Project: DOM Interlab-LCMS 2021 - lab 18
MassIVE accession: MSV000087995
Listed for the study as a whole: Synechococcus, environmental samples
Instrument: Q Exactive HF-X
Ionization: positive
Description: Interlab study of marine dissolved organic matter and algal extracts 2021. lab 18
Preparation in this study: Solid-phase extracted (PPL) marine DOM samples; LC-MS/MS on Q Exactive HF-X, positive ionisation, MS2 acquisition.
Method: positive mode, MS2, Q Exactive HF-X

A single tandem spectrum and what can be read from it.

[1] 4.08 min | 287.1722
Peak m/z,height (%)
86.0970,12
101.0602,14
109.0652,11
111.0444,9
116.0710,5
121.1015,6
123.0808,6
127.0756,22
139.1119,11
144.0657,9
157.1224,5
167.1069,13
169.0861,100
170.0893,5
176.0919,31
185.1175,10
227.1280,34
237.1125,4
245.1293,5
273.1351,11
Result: Small ions: 144.0657 C6H10NO3+, 121.1015 C9H13+, 116.0710 C5H10NO2+, 111.0444 C6H7O2+, 109.0652 C7H9O+, 101.0602 C5H9O2+, 86.0970 C5H12N+. Ranked ion formulas (unconfirmed): C12H23N4O4+, score 0.29. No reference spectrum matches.
